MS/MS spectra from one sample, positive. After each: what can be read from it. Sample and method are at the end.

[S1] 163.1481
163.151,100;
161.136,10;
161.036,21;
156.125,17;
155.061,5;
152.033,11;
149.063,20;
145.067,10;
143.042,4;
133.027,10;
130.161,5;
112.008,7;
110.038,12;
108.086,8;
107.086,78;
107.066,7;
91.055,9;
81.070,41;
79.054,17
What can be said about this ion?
Losses from the precursor: C4H8 to 107.086. Small ions: 81.070 C6H9+, 79.054 C6H7+. RT 232 s.

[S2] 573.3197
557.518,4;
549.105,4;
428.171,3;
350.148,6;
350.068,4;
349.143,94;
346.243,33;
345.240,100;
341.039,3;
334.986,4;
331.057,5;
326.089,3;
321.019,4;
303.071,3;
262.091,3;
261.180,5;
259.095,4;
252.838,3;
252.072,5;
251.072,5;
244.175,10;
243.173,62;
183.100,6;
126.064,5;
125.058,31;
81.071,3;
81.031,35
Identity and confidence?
Ion formula probably C34H46NaO6+. RT 221 s.
Peak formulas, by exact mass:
  m/z 81.031 C3H6NaO+
  m/z 183.100 C8H16NaO3+
  m/z 259.095 C13H16NaO4+
  m/z 331.057 C18H12NaO5+
  m/z 345.240 C20H34NaO3+
  m/z 349.143 C22H21O4+

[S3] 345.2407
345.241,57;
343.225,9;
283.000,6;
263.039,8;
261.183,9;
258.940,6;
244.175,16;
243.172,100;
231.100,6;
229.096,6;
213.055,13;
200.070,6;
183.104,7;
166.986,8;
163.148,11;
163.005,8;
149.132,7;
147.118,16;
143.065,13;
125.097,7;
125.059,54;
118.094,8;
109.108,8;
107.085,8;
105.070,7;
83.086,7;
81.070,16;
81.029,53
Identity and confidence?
Ion formula probably C20H34NaO3+. This scan alone may not settle the call. RT 218 s.
Peak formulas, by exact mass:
  m/z 81.070 C6H9+
  m/z 83.086 C6H11+
  m/z 105.070 C8H9+
  m/z 107.085 C8H11+
  m/z 125.059 C7H9O2+
  m/z 125.097 C8H13O+
  m/z 149.132 C11H17+
  m/z 163.148 C12H19+
  m/z 231.100 C12H16NaO3+
  m/z 243.172 C15H24NaO+
  m/z 261.183 C15H26NaO2+
  m/z 345.241 precursor

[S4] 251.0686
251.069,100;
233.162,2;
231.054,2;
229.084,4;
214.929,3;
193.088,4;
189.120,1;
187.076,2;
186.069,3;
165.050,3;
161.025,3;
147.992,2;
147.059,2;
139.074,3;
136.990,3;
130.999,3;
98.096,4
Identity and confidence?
The ion is C14H12NaO3+. Another ion of the same compound would help confirm this. RT 219 s.

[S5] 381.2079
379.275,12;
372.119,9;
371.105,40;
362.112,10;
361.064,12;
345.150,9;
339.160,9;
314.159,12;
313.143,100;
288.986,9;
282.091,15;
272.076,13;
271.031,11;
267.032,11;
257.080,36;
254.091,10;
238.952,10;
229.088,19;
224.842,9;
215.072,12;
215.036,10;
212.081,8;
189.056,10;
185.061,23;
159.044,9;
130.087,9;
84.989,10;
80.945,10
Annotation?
Small ions: 130.087 C6H12NO2+. RT 213 s.

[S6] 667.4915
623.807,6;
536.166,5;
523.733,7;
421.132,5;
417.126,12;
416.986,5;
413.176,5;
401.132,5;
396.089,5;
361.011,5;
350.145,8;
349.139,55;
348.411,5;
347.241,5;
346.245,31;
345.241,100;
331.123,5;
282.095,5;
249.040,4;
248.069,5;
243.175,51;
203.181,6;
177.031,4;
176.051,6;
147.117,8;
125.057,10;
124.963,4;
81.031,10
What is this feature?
Ion formula probably C40H68NaO6+. RT 233 s.
Peak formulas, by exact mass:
  m/z 81.031 C3H6NaO+
  m/z 125.057 C5H10NaO2+
  m/z 147.117 C11H15+
  m/z 243.175 C17H23O+
  m/z 347.241 C18H35O6+

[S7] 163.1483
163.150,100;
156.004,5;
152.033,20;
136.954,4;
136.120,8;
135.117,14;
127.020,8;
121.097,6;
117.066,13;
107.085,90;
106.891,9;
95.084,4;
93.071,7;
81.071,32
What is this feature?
Losses from the precursor: C2H4 to 135.117, C4H8 to 107.085. Small ions: 135.117 C10H15+, 93.071 C7H9+. RT 231 s.

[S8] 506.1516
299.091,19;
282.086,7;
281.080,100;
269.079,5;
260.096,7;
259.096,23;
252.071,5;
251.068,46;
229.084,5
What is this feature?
No confident match or formula. RT 235 s.

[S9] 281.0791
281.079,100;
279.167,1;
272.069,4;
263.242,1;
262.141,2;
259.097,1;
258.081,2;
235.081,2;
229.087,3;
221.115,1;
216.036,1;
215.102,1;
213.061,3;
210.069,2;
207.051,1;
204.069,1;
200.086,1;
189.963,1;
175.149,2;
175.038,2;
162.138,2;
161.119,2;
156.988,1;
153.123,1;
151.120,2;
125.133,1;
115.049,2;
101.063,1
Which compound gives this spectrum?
Ion formula probably C15H14NaO4+. This scan alone may not settle the call. RT 222 s.

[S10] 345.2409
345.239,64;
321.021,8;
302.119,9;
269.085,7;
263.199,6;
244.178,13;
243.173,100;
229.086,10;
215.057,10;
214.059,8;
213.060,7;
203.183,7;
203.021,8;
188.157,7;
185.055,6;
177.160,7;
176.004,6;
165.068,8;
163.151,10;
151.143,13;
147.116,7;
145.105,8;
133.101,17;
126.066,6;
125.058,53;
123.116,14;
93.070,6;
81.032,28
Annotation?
C20H34NaO3+; most likely C20H34O3 as [M+Na]+. No structure assigned. This scan alone may not settle the call. RT 216 s.
Candidates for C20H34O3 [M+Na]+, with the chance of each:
  0.09 CC(C)CC(=O)OC1CC2(C)OC(C)(C)C1CC1C(C)CCC12
  0.04 CC1=CCC2(C)CCC(O)(C(C)C)C2C(OC(=O)CC(C)C)C1
  0.03 CCC(C)C(=O)OC(C)(C)C12CC3CC(C1)C(C(C)(C)O)(C3)C2
  0.84 something else
Peak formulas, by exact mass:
  m/z 81.032 C3H6NaO+
  m/z 93.070 C7H9+
  m/z 125.058 C5H10NaO2+
  m/z 133.101 C10H13+
  m/z 243.173 C17H23O+
  m/z 263.199 C15H28NaO2+
  m/z 345.239 precursor

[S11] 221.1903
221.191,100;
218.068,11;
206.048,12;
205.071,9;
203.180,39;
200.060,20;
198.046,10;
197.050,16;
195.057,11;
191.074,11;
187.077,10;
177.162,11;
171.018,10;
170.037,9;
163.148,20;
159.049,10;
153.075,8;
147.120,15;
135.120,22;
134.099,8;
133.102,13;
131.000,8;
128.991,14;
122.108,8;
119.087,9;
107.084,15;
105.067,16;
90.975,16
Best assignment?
The ion is C15H25O+. Some main peaks are unassigned, so the spectrum may be mixed. RT 237 s.

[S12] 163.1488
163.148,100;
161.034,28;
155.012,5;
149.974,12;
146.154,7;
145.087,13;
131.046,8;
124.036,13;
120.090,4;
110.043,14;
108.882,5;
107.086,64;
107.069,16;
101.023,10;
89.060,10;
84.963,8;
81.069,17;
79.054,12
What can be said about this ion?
The ion is C12H19+. This scan alone may not settle the call. RT 230 s.

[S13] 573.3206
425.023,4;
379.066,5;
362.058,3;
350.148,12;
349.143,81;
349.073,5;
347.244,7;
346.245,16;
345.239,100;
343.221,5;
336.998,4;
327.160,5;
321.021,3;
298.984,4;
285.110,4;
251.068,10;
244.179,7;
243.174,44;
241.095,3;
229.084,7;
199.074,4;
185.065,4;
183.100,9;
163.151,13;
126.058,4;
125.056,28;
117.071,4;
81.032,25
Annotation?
Ion formula probably C34H46NaO6+. RT 222 s.
Peak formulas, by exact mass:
  m/z 125.056 C5H10NaO2+
  m/z 229.084 C12H14NaO3+
  m/z 243.174 C17H23O+
  m/z 251.068 C14H12NaO3+
  m/z 327.160 C20H23O4+
  m/z 345.239 C20H34NaO3+

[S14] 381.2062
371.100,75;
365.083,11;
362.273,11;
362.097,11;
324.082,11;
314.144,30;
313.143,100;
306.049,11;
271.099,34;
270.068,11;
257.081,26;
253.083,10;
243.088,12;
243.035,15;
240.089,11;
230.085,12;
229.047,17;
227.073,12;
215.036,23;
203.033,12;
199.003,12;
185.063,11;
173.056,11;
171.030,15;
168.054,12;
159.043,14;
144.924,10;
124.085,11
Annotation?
Ion formula probably C24H29O4+. Some main peaks are unassigned, so the spectrum may be mixed. RT 225 s.

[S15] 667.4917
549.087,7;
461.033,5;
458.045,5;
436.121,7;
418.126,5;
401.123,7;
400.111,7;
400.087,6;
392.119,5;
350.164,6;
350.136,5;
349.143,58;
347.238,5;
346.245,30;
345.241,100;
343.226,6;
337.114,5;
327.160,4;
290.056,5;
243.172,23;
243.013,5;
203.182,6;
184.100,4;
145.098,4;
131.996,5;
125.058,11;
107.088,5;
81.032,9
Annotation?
Ion formula probably C40H68NaO6+. This scan alone may not settle the call. RT 234 s.
Peak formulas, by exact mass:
  m/z 81.032 C3H6NaO+
  m/z 243.172 C15H24NaO+
  m/z 327.160 C20H23O4+
  m/z 347.238 C25H31O+

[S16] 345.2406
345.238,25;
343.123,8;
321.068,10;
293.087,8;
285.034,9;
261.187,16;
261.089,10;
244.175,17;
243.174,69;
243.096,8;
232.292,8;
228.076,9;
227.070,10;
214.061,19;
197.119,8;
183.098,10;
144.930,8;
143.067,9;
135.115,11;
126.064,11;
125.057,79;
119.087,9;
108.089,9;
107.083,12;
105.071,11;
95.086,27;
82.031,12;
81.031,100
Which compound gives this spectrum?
Ion formula probably C20H34NaO3+. This scan alone may not settle the call. RT 217 s.
Peak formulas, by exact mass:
  m/z 81.031 C3H6NaO+
  m/z 95.086 C7H11+
  m/z 125.057 C5H10NaO2+
  m/z 243.174 C17H23O+
  m/z 345.238 precursor

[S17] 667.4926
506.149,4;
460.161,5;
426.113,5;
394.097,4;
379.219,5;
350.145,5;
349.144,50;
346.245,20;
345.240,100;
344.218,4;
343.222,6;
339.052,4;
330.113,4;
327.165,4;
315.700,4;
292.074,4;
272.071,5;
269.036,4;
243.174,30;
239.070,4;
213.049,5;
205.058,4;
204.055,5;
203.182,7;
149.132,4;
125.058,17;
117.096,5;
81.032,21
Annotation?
Ion formula probably C40H68NaO6+. This scan alone may not settle the call. RT 232 s.
Peak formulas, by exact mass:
  m/z 81.032 C3H6NaO+
  m/z 125.058 C5H10NaO2+
  m/z 149.132 C11H17+
  m/z 239.070 C15H11O3+
  m/z 243.174 C17H23O+
  m/z 345.240 C20H34NaO3+

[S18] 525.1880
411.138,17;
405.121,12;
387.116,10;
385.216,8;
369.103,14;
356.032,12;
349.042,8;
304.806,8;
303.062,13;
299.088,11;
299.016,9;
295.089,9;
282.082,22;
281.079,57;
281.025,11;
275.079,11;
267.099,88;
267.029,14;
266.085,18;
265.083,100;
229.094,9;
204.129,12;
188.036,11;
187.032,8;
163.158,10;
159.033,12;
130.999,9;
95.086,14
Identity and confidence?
Ion formula probably C30H30NaO7+. Another ion of the same compound would help confirm this. RT 237 s.
Peak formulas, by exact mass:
  m/z 95.086 C7H11+
  m/z 265.083 C15H14NaO3+
  m/z 267.099 C15H16NaO3+
  m/z 299.016 C13H8NaO7+
  m/z 299.088 C15H16NaO5+
  m/z 303.062 C17H12NaO4+
  m/z 385.216 C27H29O2+

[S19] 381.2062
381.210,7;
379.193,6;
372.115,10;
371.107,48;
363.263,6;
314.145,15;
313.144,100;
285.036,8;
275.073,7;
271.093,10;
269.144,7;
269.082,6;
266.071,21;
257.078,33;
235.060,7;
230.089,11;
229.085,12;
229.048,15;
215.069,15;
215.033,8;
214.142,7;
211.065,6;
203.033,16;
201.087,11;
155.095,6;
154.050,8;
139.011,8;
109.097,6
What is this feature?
Ion formula probably C24H29O4+. RT 239 s.

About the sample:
MS platform: maXis 4G
Study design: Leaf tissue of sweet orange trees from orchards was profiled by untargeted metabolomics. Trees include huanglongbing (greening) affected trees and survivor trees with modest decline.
Method: maXis 4G LC-MS
Run type: blank
Data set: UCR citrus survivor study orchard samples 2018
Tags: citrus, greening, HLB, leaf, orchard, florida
